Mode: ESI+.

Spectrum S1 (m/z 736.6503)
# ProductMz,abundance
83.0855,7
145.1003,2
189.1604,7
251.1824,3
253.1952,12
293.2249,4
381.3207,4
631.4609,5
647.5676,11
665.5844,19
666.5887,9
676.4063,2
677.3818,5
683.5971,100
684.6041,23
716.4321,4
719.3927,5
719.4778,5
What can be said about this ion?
Tentative composition C45H86NO6+. Eluted at 4.8 min.
Assigned peaks: 684.6041 = C45H80O4+•; 683.5971 = C45H79O4+ (2 H2O + NH3 lost); 665.5844 = C45H77O3+ (H9NO3 lost); 253.1952 = C19H25+; 83.0855 = C6H11+

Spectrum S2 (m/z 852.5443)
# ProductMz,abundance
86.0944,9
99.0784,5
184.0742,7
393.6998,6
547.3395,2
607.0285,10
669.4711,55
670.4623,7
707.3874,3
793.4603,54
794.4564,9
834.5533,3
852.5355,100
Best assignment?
C44H80NNaO11P+; most likely C44H80NO11P as [M+Na]+. No structure assigned. Likely class: Glycerophospholipids. This scan alone may not settle the call. Eluted at 4.4 min.
Assigned peaks: 852.5355 = C44H80NNaO11P+ precursor; 794.4564 = C40H70NNaO11P+ (C4H10 lost); 793.4603 = C41H71NaO11P+ (C3H9N lost); 707.3874 = C36H61NaO10P+
Structure candidates for C44H80NO11P [M+Na]+, most likely first: CCCCCCCCCCCCCCCC(=O)OCC(COP(=O)([O-])OCC[N+](C)(C)C)OC(=O)CCCC=CCC(C(C)=O)C(C=O)C=CC(O)CCCCC: 0.10; p-isopge2-pc, CCCCCCCCCCCCCCCC(=O)OCC(COP(=O)([O-])OCC[N+](C)(C)C)OC(=O)CCCC=CCC1C(=O)CC(O)C1C=CC(O)CCCCC: 0.06; CCCCCC=CCC(O)C(O)CCCCCCCC(=O)OC(COC(=O)CCCCCCCCc1oc(CCC)c(C)c1C)COP(=O)([O-])OCC[N+](C)(C)C: 0.06; CCCCCCC=CCCCCCCCC(=O)OCC(COP(=O)([O-])OCC[N+](C)(C)C)OC(=O)CCCC=CCC1C(O)CC(O)C1C=CC(O)CCCCC: 0.05; none of these: 0.73

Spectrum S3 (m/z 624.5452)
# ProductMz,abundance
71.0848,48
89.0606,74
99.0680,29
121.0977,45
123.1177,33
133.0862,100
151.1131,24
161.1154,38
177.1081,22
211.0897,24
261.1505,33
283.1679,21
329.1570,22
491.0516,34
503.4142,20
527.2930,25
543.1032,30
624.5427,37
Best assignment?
Low-mass fragments fit 133.0862 C6H13O3+, 123.1177 C9H15+, 89.0606 C4H9O2+, 71.0848 C5H11+. Often a marker: 133.0862 (polyethylene glycol unit), 89.0606 (polyethylene glycol unit); isomers are possible. Formula: undetermined. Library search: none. Eluted at 5.2 min.

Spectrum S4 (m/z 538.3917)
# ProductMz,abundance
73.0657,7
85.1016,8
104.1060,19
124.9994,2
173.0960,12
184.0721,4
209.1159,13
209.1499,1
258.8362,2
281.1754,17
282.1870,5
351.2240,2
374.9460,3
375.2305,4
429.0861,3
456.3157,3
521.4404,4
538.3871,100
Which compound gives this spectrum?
C27H57NO7P+; most likely C27H56NO7P as [M+H]+. No structure assigned. Eluted at 4.5 min.
Assigned peaks: 538.3871 = C27H57NO7P+ precursor; 281.1754 = C16H25O4+; 209.1159 = C12H17O3+; 184.0721 = C5H15NO4P+; 173.0960 = C12H13O+; 124.9994 = C2H6O4P+; 104.1060 = C5H14NO+; 85.1016 = C6H13+; 73.0657 = C4H9O+

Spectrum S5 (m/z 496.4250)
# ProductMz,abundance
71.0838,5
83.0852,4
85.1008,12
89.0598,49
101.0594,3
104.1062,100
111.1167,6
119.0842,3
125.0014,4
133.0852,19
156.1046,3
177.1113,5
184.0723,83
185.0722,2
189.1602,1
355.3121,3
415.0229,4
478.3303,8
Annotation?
Low-mass fragments fit 111.1167 C8H15+, 104.1062 C5H14NO+, 89.0598 C4H9O2+, 85.1008 C6H13+. Often a marker: 104.1062 (choline), 89.0598 (polyethylene glycol unit); isomers are possible. Formula: undetermined. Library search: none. Eluted at 4.0 min.

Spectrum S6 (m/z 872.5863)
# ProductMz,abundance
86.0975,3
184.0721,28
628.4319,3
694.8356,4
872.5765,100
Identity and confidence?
Tentative composition C50H83NO9P+. Likely class: Glycerophospholipids. Eluted at 4.4 min.
Assigned peaks: 872.5765 = C50H83NO9P+ precursor; 628.4319 = C34H63NO7P+; 184.0721 = C5H15NO4P+

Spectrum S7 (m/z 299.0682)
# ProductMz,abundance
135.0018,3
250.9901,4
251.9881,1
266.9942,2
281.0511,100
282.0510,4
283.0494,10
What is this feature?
Likely siloxane background ion. Eluted at 5.0 min.

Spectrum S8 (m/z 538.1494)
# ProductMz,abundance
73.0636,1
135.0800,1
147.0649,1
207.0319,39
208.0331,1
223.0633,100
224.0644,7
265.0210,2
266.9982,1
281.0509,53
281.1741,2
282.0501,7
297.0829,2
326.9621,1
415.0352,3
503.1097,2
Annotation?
Likely siloxane background ion. Eluted at 4.9 min.

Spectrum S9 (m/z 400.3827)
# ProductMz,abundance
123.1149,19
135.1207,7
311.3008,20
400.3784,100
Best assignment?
Tentative composition C24H50NO3+. Eluted at 4.2 min.

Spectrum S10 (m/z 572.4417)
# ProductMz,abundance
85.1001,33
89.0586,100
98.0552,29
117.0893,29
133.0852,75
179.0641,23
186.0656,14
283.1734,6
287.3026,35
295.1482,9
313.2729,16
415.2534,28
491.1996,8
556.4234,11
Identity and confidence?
Likely CCCCCCCCCCOCCOCCOCCOCCOCCOCCOCCOCCOCCO or a close isomer (C28H58O10, [M+NH4]+). Likely class: Organooxygen compounds. Eluted at 4.7 min.
Assigned peaks: 415.2534 = C18H39O10+; 313.2729 = C19H37O3+; 283.1734 = C12H27O7+; 133.0852 = C6H13O3+; 89.0586 = C4H9O2+; 85.1001 = C6H13+
Structure candidates for C28H58O10 [M+NH4]+, most likely first: CCCCCCCCCCOCCOCCOCCOCCOCCOCCOCCOCCOCCO: 0.70; none of these: 0.30

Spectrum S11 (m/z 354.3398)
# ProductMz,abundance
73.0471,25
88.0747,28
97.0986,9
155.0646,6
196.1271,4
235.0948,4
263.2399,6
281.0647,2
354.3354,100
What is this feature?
Tentative composition C22H44NO2+. Eluted at 5.0 min.

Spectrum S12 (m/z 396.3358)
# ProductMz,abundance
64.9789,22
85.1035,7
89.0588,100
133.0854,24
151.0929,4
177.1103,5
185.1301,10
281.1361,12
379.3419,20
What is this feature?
[M+NH4]+ of C20H42O6; a weak lead is 2-[2-[2-[2-(2-decoxyethoxy)ethoxy]ethoxy]ethoxy]ethanol, CCCCCCCCCCOCCOCCOCCOCCOCCO or something close to it. Likely class: Organooxygen compounds. This scan alone may not settle the call. Eluted at 4.1 min.
Assigned peaks: 133.0854 = C6H13O3+; 89.0588 = C4H9O2+
Structure candidates for C20H42O6 [M+NH4]+, most likely first: 2-[2-[2-[2-(2-decoxyethoxy)ethoxy]ethoxy]ethoxy]ethanol, CCCCCCCCCCOCCOCCOCCOCCOCCO: 0.52; CCCCC(C)CCCCOCCOCCOCCOCCOCCO: 0.06; CCCCCC(CCC)COCCOCCOCCOCCOCCO: 0.04; none of these: 0.38

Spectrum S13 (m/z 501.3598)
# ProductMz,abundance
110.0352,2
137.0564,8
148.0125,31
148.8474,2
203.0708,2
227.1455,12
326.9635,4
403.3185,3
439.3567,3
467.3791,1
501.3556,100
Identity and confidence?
Tentative composition C29H50NaO5+. Another ion of the same compound would help confirm this. Eluted at 4.9 min.
Assigned peaks: 501.3556 = C29H50NaO5+ precursor; 439.3567 = C28H48NaO2+ (CH2O3 lost); 203.0708 = C12H11O3+; 148.0125 = C6H5NaO3+•; 137.0564 = C6H10NaO2+

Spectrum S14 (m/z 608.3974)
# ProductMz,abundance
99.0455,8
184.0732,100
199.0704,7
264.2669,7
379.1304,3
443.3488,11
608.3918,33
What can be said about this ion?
Tentative composition C30H59NO9P+. Likely class: Glycerophospholipids. Eluted at 4.1 min.
Assigned peaks: 608.3918 = C30H59NO9P+ precursor; 443.3488 = C29H47O3+; 264.2669 = C18H34N+; 184.0732 = C5H15NO4P+

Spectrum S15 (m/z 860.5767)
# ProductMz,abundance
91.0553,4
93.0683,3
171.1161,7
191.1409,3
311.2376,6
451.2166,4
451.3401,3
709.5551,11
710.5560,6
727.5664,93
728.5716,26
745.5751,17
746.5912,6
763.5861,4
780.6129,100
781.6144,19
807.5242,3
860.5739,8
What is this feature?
Losses from the precursor: SO3 to 780.6129. Low-mass fragments fit 171.1161 C13H15+. Formula: undetermined. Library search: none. Eluted at 3.9 min.

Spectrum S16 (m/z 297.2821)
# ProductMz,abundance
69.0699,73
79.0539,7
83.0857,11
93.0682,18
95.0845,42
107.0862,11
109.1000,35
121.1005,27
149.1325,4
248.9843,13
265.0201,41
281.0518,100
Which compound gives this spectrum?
Composition C19H37O2+; not identified further. Eluted at 4.4 min.
Assigned peaks: 149.1325 = C11H17+; 121.1005 = C9H13+; 109.1000 = C8H13+; 107.0862 = C8H11+; 95.0845 = C7H11+; 83.0857 = C6H11+; 79.0539 = C6H7+; 69.0699 = C5H9+

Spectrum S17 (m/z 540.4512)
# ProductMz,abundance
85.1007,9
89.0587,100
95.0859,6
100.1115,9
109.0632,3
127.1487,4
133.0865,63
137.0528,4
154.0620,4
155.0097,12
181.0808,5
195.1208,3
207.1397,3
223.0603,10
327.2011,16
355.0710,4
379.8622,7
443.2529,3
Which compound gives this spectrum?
[M+NH4]+ of C28H58O8; a weak lead is CCCCCCCCCCCCCCOCCOCCOCCOCCOCCOCCOCCO or something close to it. Likely class: Organooxygen compounds. Eluted at 3.8 min.
Assigned peaks: 327.2011 = C14H31O8+; 95.0859 = C7H11+; 85.1007 = C6H13+
Structure candidates for C28H58O8 [M+NH4]+, most likely first: CCCCCCCCCCCCCCOCCOCCOCCOCCOCCOCCOCCO: 0.49; none of these: 0.51

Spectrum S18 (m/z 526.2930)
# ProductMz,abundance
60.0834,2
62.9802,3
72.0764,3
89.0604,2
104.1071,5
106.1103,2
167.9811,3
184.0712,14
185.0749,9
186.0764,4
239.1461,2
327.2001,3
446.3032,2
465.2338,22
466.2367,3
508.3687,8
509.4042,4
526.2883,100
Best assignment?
Low-mass fragments fit 104.1071 C5H14NO+, 89.0604 C4H9O2+. Often a marker: 104.1071 (choline); isomers are possible. Formula: undetermined. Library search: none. Eluted at 4.2 min.

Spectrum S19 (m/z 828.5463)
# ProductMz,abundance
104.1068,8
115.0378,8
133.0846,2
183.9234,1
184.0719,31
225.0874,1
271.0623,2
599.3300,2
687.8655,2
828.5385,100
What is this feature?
Tentative composition C44H79NO11P+. Likely class: Glycerophospholipids. Eluted at 4.0 min.
Assigned peaks: 828.5385 = C44H79NO11P+ precursor; 184.0719 = C5H15NO4P+; 115.0378 = C5H7O3+; 104.1068 = C5H14NO+
Structure candidates for C44H78NO11P [M+H]+, most likely first: CCCCCC=CCC1C(=CC2OC2CCCC(=O)OC(COC(=O)CCCCCCCCCCCCCCC)COP(=O)([O-])OCC[N+](C)(C)C)C(=O)CC1O: 0.28; CCC=CCC(O)C=CC1C2CC(OO2)C1CC=CCCCC(=O)OC(COC(=O)CCCCCCCCCCCCCCC)COP(=O)([O-])OCC[N+](C)(C)C: 0.12; none of these: 0.60

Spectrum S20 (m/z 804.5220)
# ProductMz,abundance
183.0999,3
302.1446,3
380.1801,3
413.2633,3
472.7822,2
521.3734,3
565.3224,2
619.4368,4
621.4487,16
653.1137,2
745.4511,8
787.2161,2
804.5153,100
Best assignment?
Tentative composition C43H76NNaO9P+. Eluted at 4.8 min.
Assigned peaks: 804.5153 = C43H76NNaO9P+ precursor; 380.1801 = C14H32NNaO7P+; 183.0999 = C8H16NaO3+

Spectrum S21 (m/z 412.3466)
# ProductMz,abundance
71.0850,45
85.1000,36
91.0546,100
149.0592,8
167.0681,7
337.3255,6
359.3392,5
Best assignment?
C24H46NO4+; most likely C24H42O4 as [M+NH4]+. No structure assigned. Eluted at 4.4 min.
Assigned peaks: 149.0592 = C9H9O2+; 91.0546 = C7H7+; 85.1000 = C6H13+; 71.0850 = C5H11+

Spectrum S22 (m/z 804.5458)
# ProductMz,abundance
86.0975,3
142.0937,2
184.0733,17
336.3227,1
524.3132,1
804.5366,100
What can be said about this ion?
[M+H]+ of C42H78NO11P; a weak lead is CCCCCCCCCCCCCC(=O)OCC(COP(=O)([O-])OCC[N+](C)(C)C)OC(=O)CCCC=CCC1C(O)CC(O)C1C=CC(O)CCCCC or something close to it. Likely class: Glycerophospholipids. Eluted at 4.3 min.
Assigned peaks: 804.5366 = C42H79NO11P+ precursor; 184.0733 = C5H15NO4P+

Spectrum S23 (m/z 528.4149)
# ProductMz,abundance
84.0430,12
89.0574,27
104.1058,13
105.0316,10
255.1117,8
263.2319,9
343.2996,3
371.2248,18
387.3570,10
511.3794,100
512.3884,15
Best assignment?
Tentative composition C26H58NO9+. This scan alone may not settle the call. Eluted at 4.2 min.

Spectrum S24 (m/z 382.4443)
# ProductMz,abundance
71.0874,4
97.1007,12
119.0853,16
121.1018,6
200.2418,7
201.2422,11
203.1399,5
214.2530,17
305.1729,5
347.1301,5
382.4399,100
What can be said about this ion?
Tentative composition C26H56N+. Eluted at 4.5 min.

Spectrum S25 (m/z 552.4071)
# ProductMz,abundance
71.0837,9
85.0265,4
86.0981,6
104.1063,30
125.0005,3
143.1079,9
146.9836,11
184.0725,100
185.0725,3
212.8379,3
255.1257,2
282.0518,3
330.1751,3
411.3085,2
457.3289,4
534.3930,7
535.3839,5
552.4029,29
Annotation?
C28H59NO7P+; most likely C28H58NO7P as [M+H]+. No structure assigned. Likely class: Glycerophospholipids. Eluted at 4.8 min.
Assigned peaks: 552.4029 = C28H59NO7P+ precursor; 534.3930 = C28H57NO6P+ (H2O lost); 457.3289 = C22H50O7P+ (C6H9N lost); 184.0725 = C5H15NO4P+; 146.9836 = C4H4O4P+; 104.1063 = C5H14NO+

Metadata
Mass spectrometer: 6560 Q-TOF LC/MS
Study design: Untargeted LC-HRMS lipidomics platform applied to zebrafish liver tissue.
This injection: run type: pooled QC
Data set: Lipidomics of zebrafish liver tissues
